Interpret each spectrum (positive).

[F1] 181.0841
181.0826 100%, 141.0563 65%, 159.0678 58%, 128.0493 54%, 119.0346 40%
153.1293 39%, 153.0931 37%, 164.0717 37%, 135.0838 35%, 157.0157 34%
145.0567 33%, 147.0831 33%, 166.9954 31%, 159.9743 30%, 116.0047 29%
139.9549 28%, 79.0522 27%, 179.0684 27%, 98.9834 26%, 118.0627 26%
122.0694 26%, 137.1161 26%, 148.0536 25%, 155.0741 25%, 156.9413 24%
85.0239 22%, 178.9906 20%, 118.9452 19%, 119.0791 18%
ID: Ion formula probably C8H14NaO3+. This ion alone may not settle the call. Retention time: 2.4 min.

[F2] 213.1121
213.1112 100% = C11H17O4+ precursor, 167.0704 89% = C9H11O3+ (loss of C2H6O), 195.1021 45% = C11H15O3+ (loss of H2O), 163.0762 35% = C10H11O2+ (loss of CH6O2), 203.0732 16%
135.1162 14% = C10H15+ (loss of CH2O4), 168.0758 13%, 107.0475 12%, 145.0712 12%, 103.0521 9%
121.1013 9% = C9H13+ (loss of C2H4O4), 153.0910 9% = C9H13O2+ (loss of C2H4O2), 129.0896 8%, 177.1291 8%, 149.0895 8%
175.0938 8%, 159.0653 8% = C7H11O4+ (loss of C4H6), 106.0644 7%, 195.1340 7%, 202.0795 7%
157.0163 6%, 163.0439 6%, 181.0858 6% = C10H13O3+ (loss of CH4O), 99.0450 6%, 152.1142 6%
167.9658 6%, 211.0272 6%, 81.0659 5%, 184.0490 5%, 193.0586 5%
196.1508 5%, 162.0037 5%, 158.0302 5%, 207.0270 5%, 139.0780 5%
210.9231 5%
ID: Ion C11H17O4+, likely [M+H]+ of C11H16O4; structure open. Retention time: 2.5 min.
Chance of each structure for C11H16O4 [M+H]+: 4-(3-hydroxypropyl)-2,6-dimethoxyphenol, COc1cc(CCCO)cc(OC)c1O, p=0.14; 2-(2-hydroxypropyl)-4,5-dimethoxyphenol, COc1cc(O)c(CC(C)O)cc1OC, p=0.04; none of these, p=0.82

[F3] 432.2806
415.2537 100% = C18H39O10+ (loss of NH3), 432.2794 40% = C18H42NO10+ precursor, 133.0857 26% = C6H13O3+, 416.2569 20%, 89.0598 18% = C4H9O2+
177.1129 12% = C8H17O4+, 221.1379 7% = C10H21O5+, 417.2592 5%, 371.2294 4% = C16H35O9+ (loss of C2H7NO)
ID: [M+NH4]+ of C18H38O10, probably Nonaethylene glycol, OCCOCCOCCOCCOCCOCCOCCOCCOCCO. Likely class: Organooxygen compounds. Retention time: 2.4 min.
Chance of each structure for C18H38O10 [M+NH4]+: Nonaethylene glycol, OCCOCCOCCOCCOCCOCCOCCOCCOCCO, p=0.87; none of these, p=0.13

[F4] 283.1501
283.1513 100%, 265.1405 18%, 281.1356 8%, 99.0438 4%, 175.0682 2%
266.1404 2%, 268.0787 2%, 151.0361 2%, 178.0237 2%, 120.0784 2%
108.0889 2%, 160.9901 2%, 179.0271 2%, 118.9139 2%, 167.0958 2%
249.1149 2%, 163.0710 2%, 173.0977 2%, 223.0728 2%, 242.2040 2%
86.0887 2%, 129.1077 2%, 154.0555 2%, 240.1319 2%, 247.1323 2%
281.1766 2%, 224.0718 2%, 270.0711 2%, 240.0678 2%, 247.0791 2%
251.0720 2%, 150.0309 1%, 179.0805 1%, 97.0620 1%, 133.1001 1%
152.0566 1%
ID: Neutral losses: H2O to 265.1405. Ranked ion formulas (unconfirmed): C10H23N2O7+, score 0.62. The first would be C10H22N2O7 as [M+H]+. If C10H23N2O7+: fragment formulas: 265.1405 C10H21N2O6+, 179.0805 C9H11N2O2+, 163.0710 C5H11N2O4+, 99.0438 C5H7O2+. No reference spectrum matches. Retention time: 2.3 min.

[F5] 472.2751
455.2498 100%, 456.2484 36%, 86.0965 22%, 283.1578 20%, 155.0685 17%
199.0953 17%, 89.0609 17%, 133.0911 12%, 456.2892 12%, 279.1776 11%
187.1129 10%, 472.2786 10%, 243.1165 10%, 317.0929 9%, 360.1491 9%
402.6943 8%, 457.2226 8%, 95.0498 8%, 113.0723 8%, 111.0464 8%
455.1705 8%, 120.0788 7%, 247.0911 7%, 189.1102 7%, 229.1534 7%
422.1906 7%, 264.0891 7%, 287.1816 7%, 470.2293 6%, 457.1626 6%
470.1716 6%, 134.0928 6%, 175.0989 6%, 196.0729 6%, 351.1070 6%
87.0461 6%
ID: Neutral losses: NH3 to 455.2498. Fragments with one fitting formula: 95.0498 C6H7O+, 86.0965 C5H12N+. Often a marker: 86.0965 (leucine or isoleucine immonium); isomers are possible. No formula scored well. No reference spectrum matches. Retention time: 2.4 min.

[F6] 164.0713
164.0693 100% = C9H10NO2+ precursor, 105.0332 21% = C7H5O+ (loss of C2H5NO), 122.0595 7% = C7H8NO+ (loss of C2H2O), 106.0358 4%, 137.1061 4%
149.0405 3%, 119.0494 3% = C8H7O+ (loss of CH3NO), 157.0577 3%, 120.0795 3%, 132.0529 3%
117.0556 2%, 147.0500 2%, 135.0482 2%, 121.0657 2% = C8H9O+ (loss of HNCO)
ID: Ion C9H10NO2+, likely [M+H]+ of C9H9NO2; structure open. This scan alone may not settle the call. Retention time: 2.3 min.
Chance of each structure: Adrenalone, CNCC(=O)c1ccc(O)c(O)c1 as [M+H-H2O]+, p=0.15; N-(2-oxo-1-bicyclo[3.2.0]hepta-3,6-dienyl)acetamide, CC(=O)NC12C=CC1C=CC2=O as [M+H]+, p=0.07; 4-phenyl-1,3-oxazolidin-2-one, O=C1NC(c2ccccc2)CO1 as [M+H]+, p=0.03; none of these, p=0.75

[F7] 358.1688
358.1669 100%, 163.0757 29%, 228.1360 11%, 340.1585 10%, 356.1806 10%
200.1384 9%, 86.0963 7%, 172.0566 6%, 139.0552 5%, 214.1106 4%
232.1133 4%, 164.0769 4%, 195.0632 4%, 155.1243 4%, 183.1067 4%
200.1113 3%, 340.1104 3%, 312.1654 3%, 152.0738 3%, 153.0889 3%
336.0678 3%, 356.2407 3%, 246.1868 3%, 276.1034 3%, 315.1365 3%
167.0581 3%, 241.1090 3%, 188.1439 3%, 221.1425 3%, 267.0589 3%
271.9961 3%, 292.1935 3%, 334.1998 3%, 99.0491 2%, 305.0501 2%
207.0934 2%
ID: Neutral losses: H2O to 340.1585. Fragments with one fitting formula: 86.0963 C5H12N+. Often a marker: 86.0963 (leucine or isoleucine immonium); isomers are possible. No formula scored well. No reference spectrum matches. Retention time: 2.3 min.

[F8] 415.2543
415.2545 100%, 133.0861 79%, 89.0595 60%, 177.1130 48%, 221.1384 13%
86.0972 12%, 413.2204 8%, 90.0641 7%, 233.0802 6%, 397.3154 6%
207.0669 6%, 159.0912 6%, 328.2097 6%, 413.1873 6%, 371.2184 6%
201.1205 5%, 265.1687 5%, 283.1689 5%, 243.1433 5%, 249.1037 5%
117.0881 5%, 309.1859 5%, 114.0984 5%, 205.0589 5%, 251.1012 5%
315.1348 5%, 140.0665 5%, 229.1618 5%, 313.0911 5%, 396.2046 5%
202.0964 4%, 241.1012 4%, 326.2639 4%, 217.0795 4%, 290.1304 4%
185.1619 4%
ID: Fragments with one fitting formula: 159.0912 C10H11N2+, 133.0861 C6H13O3+, 89.0595 C4H9O2+, 86.0972 C5H12N+. Often a marker: 133.0861 (polyethylene glycol unit), 89.0595 (polyethylene glycol unit), 86.0972 (leucine or isoleucine immonium); isomers are possible. No formula scored well. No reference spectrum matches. Retention time: 2.4 min.

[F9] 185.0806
185.0809 100% = C9H13O4+ precursor, 153.0542 44% = C8H9O3+ (loss of CH4O), 170.0566 35% = C8H10O4+•, 125.0592 18% = C7H9O2+ (loss of C2H4O2), 154.0609 15%
162.0555 14%, 139.0399 5%, 126.0908 5%, 155.0357 4%, 167.1063 4%
160.9714 2%, 171.0599 2%, 140.0427 2%
ID: Ion C9H13O4+, likely [M+H]+ of C9H12O4; structure open. This scan alone may not settle the call. Retention time: 2.4 min.
Chance of each structure for C9H12O4 [M+H]+: 2,4,5-trimethoxyphenol, COc1cc(OC)c(OC)cc1O, p=0.09; ubiquinol-0, COc1c(O)cc(C)c(O)c1OC, p=0.07; 2,3,5-trimethoxyphenol, COc1cc(O)c(OC)c(OC)c1, p=0.05; 3,4,5-Trimethoxyphenol, COc1cc(O)cc(OC)c1OC, p=0.04; none of these, p=0.75

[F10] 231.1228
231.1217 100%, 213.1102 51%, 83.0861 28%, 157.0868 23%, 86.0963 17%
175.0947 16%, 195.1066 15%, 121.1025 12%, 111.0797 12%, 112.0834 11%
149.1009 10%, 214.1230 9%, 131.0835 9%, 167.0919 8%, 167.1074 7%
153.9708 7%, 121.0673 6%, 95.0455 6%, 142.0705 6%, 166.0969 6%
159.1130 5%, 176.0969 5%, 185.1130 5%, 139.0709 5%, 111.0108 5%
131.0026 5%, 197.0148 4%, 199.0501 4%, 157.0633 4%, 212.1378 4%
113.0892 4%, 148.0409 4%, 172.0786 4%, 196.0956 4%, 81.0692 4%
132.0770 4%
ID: Neutral losses: CH2O2 + H2O to 167.1074. Fragments with one fitting formula: 167.1074 C10H15O2+, 166.0969 C8H12N3O+, 86.0963 C5H12N+, 83.0861 C6H11+, 81.0692 C6H9+. Often a marker: 86.0963 (leucine or isoleucine immonium); isomers are possible. No formula scored well. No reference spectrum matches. Retention time: 2.5 min.

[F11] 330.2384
149.0592 100% = C9H9O2+ (loss of C7H23N3O2), 171.1491 20% = C9H19N2O+ (loss of C7H13NO3), 199.1434 15% = C10H19N2O2+ (loss of C6H13NO2), 330.2389 11% = C16H32N3O4+ precursor, 231.1689 10% = C11H23N2O3+ (loss of C5H9NO)
328.2144 9%, 185.1661 8%, 172.1540 8%, 213.1588 6% = C11H21N2O2+ (loss of C5H11NO2), 86.0964 6% = C5H12N+
105.0333 6% = C7H5O+, 287.1295 5%, 173.1261 5%, 150.0623 4%, 136.0734 4%
156.0786 4%, 253.0495 4%
ID: Ion C16H32N3O4+, likely [M+H]+ of C16H31N3O4; structure open. This scan alone may not settle the call. Retention time: 2.4 min.
Chance of each structure for C16H31N3O4 [M+H]+: Val-Val-Ile, CCC(C)C(NC(=O)C(NC(=O)C(N)C(C)C)C(C)C)C(=O)O, p=0.06; Val-Val-Leu, CC(C)CC(NC(=O)C(NC(=O)C(N)C(C)C)C(C)C)C(=O)O, p=0.05; none of these, p=0.89

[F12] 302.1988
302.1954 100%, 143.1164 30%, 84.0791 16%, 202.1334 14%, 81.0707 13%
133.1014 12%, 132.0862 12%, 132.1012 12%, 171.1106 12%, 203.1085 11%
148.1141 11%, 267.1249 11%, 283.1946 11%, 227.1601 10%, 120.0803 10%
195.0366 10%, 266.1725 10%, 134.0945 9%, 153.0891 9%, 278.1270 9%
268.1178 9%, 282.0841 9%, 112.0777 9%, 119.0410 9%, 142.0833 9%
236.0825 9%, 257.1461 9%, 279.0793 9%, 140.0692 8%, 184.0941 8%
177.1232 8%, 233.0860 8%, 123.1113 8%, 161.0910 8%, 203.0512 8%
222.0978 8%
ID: Fragments with one fitting formula: 81.0707 C6H9+. No formula scored well. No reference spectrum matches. Retention time: 2.4 min.

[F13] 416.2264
133.0855 100% = C6H13O3+, 177.1121 55% = C8H17O4+, 89.0598 41% = C4H9O2+, 416.2289 34% = C20H34NO8+ precursor, 202.1103 18%
216.1222 15% = C10H18NO4+, 86.0927 9%, 127.0527 9%, 87.0427 8%, 215.1387 8%
414.2165 7%, 178.1198 7%, 76.0772 6%, 130.0634 6%, 327.2014 6% = C14H31O8+ (loss of C6H3N)
328.2144 6%, 372.8425 6%, 136.0836 5%, 363.0466 5%, 134.0843 5%
221.1400 5%, 120.0811 5% = C8H10N+, 146.0908 5%, 385.2274 5%, 249.1150 5%
284.1819 5%, 377.8549 5%, 386.1716 5%, 124.0826 5%, 251.1162 5%
286.1521 5%, 397.1484 5%, 299.0940 5%, 401.0849 5%, 137.0270 5%
301.1767 5%
ID: Ion C20H34NO8+, likely [M+H]+ of C20H33NO8; structure open. This scan alone may not settle the call. Retention time: 2.4 min.

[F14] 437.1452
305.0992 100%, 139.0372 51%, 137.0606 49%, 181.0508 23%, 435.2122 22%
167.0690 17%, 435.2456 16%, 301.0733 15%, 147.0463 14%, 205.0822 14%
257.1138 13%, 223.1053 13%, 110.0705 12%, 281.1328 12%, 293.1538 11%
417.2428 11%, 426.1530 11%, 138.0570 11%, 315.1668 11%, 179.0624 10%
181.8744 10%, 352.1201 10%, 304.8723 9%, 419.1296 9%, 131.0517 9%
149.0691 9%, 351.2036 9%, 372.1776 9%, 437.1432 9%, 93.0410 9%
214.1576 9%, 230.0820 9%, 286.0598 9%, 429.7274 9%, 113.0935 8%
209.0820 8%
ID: The ion is C21H25O10+. This scan alone may not settle the call. Much of the strong signal is not assigned to this ion. Retention time: 2.3 min.

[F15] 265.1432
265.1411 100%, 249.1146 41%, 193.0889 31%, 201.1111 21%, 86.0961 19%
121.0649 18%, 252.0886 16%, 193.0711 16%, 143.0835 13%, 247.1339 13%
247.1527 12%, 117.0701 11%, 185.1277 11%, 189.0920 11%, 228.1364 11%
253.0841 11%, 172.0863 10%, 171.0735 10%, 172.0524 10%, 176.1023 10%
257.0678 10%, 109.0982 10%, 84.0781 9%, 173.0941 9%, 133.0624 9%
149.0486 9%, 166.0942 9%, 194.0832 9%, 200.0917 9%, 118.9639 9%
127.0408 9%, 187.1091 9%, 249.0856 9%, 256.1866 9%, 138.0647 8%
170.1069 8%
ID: Fragments with one fitting formula: 172.0863 C10H10N3+, 121.0649 C8H9O+, 117.0701 C9H9+, 86.0961 C5H12N+. Often a marker: 86.0961 (leucine or isoleucine immonium); isomers are possible. No formula scored well. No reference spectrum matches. Retention time: 2.3 min.

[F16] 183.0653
183.0661 100% = C9H11O4+ precursor, 123.0442 68% = C7H7O2+ (loss of C2H4O2), 155.0695 66% = C8H11O3+ (loss of CO), 95.0486 37% = C6H7O+ (loss of C3H4O3), 140.0463 21% = C7H8O3+•
105.0442 14%, 124.0431 12%, 131.9757 9%, 113.9629 8%, 153.0552 7% = C8H9O3+ (loss of CH2O)
173.0773 6%, 77.0386 5% = C6H5+ (loss of C3H6O4), 97.0642 5% = C6H9O+ (loss of C3H2O3), 159.9659 5%, 139.0433 4%
141.9572 4%, 172.0603 4%, 125.0581 4%, 136.0787 3%, 139.1085 3%
140.1533 3%, 125.0273 3%, 161.0574 3%, 132.9804 3%
ID: [M+H]+ of C9H10O4; best candidate, uncertain: Syringaldehyde, COc1cc(C=O)cc(OC)c1O. Likely class: Phenols. Retention time: 2.4 min.
Chance of each structure for C9H10O4 [M+H]+: Syringaldehyde, COc1cc(C=O)cc(OC)c1O, p=0.67; none of these, p=0.33

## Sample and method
Source: Homo sapiens
Mass spectrometer: maXis
Preparation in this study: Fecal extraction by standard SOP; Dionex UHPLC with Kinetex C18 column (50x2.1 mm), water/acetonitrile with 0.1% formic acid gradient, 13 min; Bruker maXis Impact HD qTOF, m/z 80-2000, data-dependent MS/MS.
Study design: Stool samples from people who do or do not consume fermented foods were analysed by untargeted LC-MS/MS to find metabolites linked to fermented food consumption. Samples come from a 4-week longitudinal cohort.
Material: feces
Study: Danone fermentation study
Tags: fecal, fermentation, fermented foods
MassIVE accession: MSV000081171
